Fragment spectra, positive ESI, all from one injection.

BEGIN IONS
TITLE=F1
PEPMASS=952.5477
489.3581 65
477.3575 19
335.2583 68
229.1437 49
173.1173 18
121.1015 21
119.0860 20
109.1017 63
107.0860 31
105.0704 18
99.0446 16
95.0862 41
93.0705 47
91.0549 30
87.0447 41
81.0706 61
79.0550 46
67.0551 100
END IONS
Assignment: By mass alone: 173.1173 C9H17O3+, 121.1015 C9H13+, 119.0860 C9H11+, 109.1017 C8H13+, 107.0860 C8H11+, 105.0704 C8H9+, 99.0446 C5H7O2+, 95.0862 C7H11+, 93.0705 C7H9+, 91.0549 C7H7+, 87.0447 C4H7O2+, 81.0706 C6H9+, 79.0550 C6H7+. Commonly read as 91.0549 (benzyl or tropylium), though other structures fit. No confident formula. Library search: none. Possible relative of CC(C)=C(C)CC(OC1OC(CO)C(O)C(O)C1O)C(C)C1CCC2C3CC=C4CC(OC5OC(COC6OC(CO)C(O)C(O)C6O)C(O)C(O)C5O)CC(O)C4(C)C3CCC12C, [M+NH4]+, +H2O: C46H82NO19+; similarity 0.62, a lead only. CE 27.5.

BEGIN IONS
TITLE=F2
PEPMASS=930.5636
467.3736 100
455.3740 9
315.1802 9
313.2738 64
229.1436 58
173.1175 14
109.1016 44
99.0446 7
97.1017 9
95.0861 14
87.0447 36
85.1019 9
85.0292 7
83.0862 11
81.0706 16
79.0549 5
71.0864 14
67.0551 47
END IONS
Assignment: Ion C44H84NO19+, likely [M+NH4]+ of C44H80O19; structure open. (p = 0.82). CE 27.5.
Peak formulas, by exact mass: 67.0551 = C5H7+; 71.0864 = C5H11+; 79.0549 = C6H7+; 81.0706 = C6H9+; 83.0862 = C6H11+; 85.0292 = C4H5O2+; 85.1019 = C6H13+; 87.0447 = C4H7O2+; 95.0861 = C7H11+; 97.1017 = C7H13+; 99.0446 = C5H7O2+; 109.1016 = C8H13+; 173.1175 = C9H17O3+; 229.1436 = C12H21O4+; 313.2738 = C19H37O3+; 315.1802 = C16H27O6+; 455.3740 = C27H51O5+; 467.3736 = C28H51O5+

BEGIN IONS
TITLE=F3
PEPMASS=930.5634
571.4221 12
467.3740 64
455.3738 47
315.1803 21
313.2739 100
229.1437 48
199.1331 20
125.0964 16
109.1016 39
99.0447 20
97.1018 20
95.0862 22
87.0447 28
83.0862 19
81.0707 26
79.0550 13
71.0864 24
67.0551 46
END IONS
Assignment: Ion C44H84NO19+, likely [M+NH4]+ of C44H80O19; structure open. (p = 0.82). CE 27.5.
Peak formulas, by exact mass: 67.0551 = C5H7+; 71.0864 = C5H11+; 79.0550 = C6H7+; 81.0707 = C6H9+; 83.0862 = C6H11+; 87.0447 = C4H7O2+; 95.0862 = C7H11+; 97.1018 = C7H13+; 99.0447 = C5H7O2+; 109.1016 = C8H13+; 125.0964 = C8H13O+; 199.1331 = C11H19O3+; 229.1437 = C12H21O4+; 313.2739 = C19H37O3+; 315.1803 = C16H27O6+; 455.3738 = C27H51O5+; 467.3740 = C28H51O5+; 571.4221 = C32H59O8+

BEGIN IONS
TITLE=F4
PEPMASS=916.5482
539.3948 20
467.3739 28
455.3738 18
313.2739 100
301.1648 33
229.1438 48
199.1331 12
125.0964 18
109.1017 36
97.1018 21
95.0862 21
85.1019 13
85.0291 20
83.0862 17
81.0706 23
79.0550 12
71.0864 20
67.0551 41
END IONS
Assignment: By mass alone: 125.0964 C8H13O+, 109.1017 C8H13+, 97.1018 C7H13+, 95.0862 C7H11+, 85.1019 C6H13+, 85.0291 C4H5O2+, 83.0862 C6H11+, 81.0706 C6H9+, 79.0550 C6H7+. No confident formula. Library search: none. CE 27.5.

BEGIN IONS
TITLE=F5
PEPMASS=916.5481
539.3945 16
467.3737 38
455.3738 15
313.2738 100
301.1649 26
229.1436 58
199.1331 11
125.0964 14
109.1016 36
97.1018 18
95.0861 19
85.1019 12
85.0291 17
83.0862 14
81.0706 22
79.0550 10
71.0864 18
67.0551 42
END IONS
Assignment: By mass alone: 125.0964 C8H13O+, 109.1016 C8H13+, 97.1018 C7H13+, 95.0861 C7H11+, 85.1019 C6H13+, 85.0291 C4H5O2+, 83.0862 C6H11+, 81.0706 C6H9+. No confident formula. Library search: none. CE 27.5.

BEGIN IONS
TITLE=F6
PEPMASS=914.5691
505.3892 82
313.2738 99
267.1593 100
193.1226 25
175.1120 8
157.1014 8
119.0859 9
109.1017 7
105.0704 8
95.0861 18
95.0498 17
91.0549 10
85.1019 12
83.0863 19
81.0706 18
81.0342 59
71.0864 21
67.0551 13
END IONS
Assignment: By mass alone: 157.1014 C12H13+, 119.0859 C9H11+, 109.1017 C8H13+, 105.0704 C8H9+, 95.0861 C7H11+, 95.0498 C6H7O+, 91.0549 C7H7+, 85.1019 C6H13+, 83.0863 C6H11+, 81.0706 C6H9+, 81.0342 C5H5O+. No confident formula. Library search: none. CE 27.5.

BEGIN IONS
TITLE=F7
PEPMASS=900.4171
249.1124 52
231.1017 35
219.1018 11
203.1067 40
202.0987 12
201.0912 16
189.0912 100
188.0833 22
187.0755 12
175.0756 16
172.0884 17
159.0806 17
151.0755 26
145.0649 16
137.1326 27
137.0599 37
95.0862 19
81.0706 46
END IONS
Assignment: By mass alone: 137.1326 C10H17+, 95.0862 C7H11+, 81.0706 C6H9+. No confident formula. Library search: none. CE 27.5.

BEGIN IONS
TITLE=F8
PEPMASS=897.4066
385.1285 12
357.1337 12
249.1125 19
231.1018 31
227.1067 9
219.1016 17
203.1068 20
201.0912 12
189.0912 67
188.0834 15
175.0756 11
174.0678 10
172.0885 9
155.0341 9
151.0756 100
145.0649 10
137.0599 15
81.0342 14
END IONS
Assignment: [M+H]+ of C51H60O14; a weak lead is COc1ccc(C2OCC3C2COC3C2C(=O)C=C3OCOC3(Oc3ccc(C4OCC5C(c6ccc(OCC=C(C)CCC=C(C)C)c(OC)c6)OCC45)cc3OC)C2O)cc1OC or something close to it. (p = 0.50). CE 27.5.
Peak formulas, by exact mass: 81.0342 = C5H5O+; 137.0599 = C8H9O2+; 145.0649 = C10H9O+; 151.0756 = C9H11O2+; 155.0341 = C7H7O4+; 174.0678 = C11H10O2+•; 175.0756 = C11H11O2+; 188.0834 = C12H12O2+•; 189.0912 = C12H13O2+; 201.0912 = C13H13O2+; 203.1068 = C13H15O2+; 219.1016 = C13H15O3+; 227.1067 = C15H15O2+; 231.1018 = C14H15O3+; 249.1125 = C14H17O4+; 357.1337 = C20H21O6+; 385.1285 = C21H21O7+
Candidates for C51H60O14 [M+H]+, with the chance of each: COc1ccc(C2OCC3C2COC3C2C(=O)C=C3OCOC3(Oc3ccc(C4OCC5C(c6ccc(OCC=C(C)CCC=C(C)C)c(OC)c6)OCC45)cc3OC)C2O)cc1OC 0.33; not listed 0.67

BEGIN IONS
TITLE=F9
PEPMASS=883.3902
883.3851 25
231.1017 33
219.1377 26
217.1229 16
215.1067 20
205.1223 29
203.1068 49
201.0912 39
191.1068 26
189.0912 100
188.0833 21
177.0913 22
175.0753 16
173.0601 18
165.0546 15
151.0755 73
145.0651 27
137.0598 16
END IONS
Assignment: No confident formula. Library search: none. CE 27.5.

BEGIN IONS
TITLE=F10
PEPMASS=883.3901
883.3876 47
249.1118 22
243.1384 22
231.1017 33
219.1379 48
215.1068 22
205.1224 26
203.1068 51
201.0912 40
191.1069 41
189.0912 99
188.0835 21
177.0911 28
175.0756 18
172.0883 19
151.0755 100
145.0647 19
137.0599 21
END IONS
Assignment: By mass alone: 145.0647 C10H9O+. No confident formula. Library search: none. CE 27.5.

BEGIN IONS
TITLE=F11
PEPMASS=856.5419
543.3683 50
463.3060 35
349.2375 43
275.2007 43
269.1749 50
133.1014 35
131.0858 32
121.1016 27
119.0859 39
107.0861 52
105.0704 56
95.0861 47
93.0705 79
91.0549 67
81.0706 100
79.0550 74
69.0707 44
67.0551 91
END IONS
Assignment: By mass alone: 133.1014 C10H13+, 131.0858 C10H11+, 121.1016 C9H13+, 119.0859 C9H11+, 107.0861 C8H11+, 105.0704 C8H9+, 95.0861 C7H11+, 93.0705 C7H9+, 91.0549 C7H7+, 81.0706 C6H9+, 79.0550 C6H7+. Commonly read as 91.0549 (benzyl or tropylium), though other structures fit. No confident formula. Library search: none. CE 27.5.

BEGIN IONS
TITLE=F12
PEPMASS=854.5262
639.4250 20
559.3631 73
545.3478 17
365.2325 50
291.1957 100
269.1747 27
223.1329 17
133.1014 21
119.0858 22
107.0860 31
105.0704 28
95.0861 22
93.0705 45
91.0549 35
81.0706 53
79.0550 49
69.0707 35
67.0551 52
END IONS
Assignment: By mass alone: 133.1014 C10H13+, 119.0858 C9H11+, 107.0860 C8H11+, 105.0704 C8H9+, 95.0861 C7H11+, 93.0705 C7H9+, 91.0549 C7H7+, 81.0706 C6H9+, 79.0550 C6H7+. Commonly read as 91.0549 (benzyl or tropylium), though other structures fit. No confident formula. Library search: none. CE 27.5.

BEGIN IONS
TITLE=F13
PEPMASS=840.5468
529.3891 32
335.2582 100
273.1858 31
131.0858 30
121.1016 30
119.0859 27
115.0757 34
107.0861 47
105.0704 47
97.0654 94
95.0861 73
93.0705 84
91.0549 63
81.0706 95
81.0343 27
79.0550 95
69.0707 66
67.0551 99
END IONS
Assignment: By mass alone: 131.0858 C10H11+, 121.1016 C9H13+, 119.0859 C9H11+, 115.0757 C6H11O2+, 107.0861 C8H11+, 105.0704 C8H9+, 97.0654 C6H9O+, 95.0861 C7H11+, 93.0705 C7H9+, 91.0549 C7H7+, 81.0706 C6H9+, 79.0550 C6H7+. Commonly read as 91.0549 (benzyl or tropylium), though other structures fit. No confident formula. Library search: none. CE 27.5.

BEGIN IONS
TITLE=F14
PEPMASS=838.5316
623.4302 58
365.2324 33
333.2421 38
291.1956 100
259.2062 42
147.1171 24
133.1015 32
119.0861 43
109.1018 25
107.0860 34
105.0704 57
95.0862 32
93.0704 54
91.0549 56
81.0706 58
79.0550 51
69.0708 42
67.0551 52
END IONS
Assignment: Ion formula probably C45H76NO13+. (p = 0.56). CE 27.5.
Peak formulas, by exact mass: 67.0551 = C5H7+; 69.0708 = C5H9+; 79.0550 = C6H7+; 81.0706 = C6H9+; 91.0549 = C7H7+; 93.0704 = C7H9+; 95.0862 = C7H11+; 105.0704 = C8H9+; 107.0860 = C8H11+; 109.1018 = C8H13+; 119.0861 = C9H11+; 133.1015 = C10H13+; 147.1171 = C11H15+; 259.2062 = C18H27O+; 291.1956 = C18H27O3+; 365.2324 = C21H33O5+

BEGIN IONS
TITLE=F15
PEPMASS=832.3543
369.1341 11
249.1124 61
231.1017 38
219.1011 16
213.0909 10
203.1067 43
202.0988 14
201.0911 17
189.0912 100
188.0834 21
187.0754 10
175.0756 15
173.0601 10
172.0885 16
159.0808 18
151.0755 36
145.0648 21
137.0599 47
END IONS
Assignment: No confident formula. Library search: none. CE 27.5.

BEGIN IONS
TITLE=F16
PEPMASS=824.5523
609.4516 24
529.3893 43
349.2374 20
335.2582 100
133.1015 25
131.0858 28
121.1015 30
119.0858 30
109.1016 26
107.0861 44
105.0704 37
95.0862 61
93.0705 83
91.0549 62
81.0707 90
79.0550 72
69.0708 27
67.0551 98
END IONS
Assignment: By mass alone: 133.1015 C10H13+, 131.0858 C10H11+, 121.1015 C9H13+, 119.0858 C9H11+, 109.1016 C8H13+, 107.0861 C8H11+, 105.0704 C8H9+, 95.0862 C7H11+, 93.0705 C7H9+, 91.0549 C7H7+, 79.0550 C6H7+. Commonly read as 91.0549 (benzyl or tropylium), though other structures fit. No confident formula. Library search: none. CE 27.5.

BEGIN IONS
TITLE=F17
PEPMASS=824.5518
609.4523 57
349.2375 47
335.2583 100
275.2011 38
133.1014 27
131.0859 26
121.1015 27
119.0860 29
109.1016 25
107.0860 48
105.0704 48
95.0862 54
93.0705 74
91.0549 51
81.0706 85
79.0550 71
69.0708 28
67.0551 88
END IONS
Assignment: By mass alone: 133.1014 C10H13+, 131.0859 C10H11+, 121.1015 C9H13+, 119.0860 C9H11+, 109.1016 C8H13+, 107.0860 C8H11+, 105.0704 C8H9+, 95.0862 C7H11+, 93.0705 C7H9+, 91.0549 C7H7+, 81.0706 C6H9+, 79.0550 C6H7+. Commonly read as 91.0549 (benzyl or tropylium), though other structures fit. No confident formula. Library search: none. CE 27.5.

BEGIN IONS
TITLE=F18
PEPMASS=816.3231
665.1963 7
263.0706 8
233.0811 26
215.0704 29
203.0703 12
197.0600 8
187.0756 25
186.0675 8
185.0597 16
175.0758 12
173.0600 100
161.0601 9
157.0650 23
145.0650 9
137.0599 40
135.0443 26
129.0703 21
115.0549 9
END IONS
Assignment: By mass alone: 129.0703 C10H9+, 115.0549 C9H7+. No confident formula. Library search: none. CE 27.5.

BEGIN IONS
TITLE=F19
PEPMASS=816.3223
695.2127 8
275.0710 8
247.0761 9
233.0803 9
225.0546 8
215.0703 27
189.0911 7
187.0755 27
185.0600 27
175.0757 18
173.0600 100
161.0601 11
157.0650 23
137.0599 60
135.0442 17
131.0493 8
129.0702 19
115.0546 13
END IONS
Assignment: By mass alone: 129.0702 C10H9+, 115.0546 C9H7+. No confident formula. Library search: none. CE 27.5.

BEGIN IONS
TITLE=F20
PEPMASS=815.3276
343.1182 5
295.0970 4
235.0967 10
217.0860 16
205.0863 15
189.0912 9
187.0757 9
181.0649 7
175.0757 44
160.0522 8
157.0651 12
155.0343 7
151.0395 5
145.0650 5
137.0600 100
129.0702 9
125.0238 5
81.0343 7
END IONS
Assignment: By mass alone: 155.0343 C7H7O4+, 129.0702 C10H9+. No confident formula. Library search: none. CE 27.5.

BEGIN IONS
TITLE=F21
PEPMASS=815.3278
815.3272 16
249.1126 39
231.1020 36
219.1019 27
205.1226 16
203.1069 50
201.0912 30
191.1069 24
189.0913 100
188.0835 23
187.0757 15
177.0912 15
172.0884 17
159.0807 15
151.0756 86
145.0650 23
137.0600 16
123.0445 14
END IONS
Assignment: By mass alone: 123.0445 C7H7O2+. No confident formula. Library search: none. CE 27.5.

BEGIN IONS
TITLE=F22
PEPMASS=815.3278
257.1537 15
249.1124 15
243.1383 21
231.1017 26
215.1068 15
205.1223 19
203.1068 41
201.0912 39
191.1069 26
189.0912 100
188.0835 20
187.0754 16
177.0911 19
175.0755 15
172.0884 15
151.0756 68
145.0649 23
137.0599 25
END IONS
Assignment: No confident formula. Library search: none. CE 27.5.

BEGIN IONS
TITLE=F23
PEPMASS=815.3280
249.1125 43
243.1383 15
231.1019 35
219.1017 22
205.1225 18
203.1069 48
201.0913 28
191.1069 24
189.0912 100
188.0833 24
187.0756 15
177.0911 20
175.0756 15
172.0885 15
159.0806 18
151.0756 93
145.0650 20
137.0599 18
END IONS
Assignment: No confident formula. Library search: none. CE 27.5.

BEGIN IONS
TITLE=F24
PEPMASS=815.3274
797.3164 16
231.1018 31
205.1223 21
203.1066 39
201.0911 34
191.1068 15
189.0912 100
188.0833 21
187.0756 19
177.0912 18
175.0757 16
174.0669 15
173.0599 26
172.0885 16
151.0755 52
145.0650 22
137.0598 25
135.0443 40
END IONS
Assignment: Precursor loses H2O to 797.3164. No confident formula. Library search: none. CE 27.5.

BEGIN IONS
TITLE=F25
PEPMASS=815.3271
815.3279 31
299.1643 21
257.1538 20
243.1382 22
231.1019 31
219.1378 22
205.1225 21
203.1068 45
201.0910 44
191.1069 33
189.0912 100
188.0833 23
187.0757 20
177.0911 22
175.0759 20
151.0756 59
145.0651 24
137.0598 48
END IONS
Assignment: No confident formula. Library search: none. CE 27.5.

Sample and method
Study organism: Zanthoxylum armatum
MS platform: Q Exactive
Study: Reference metabolome of Zanthoxylum armatum, several tissues, redundant spectra removed
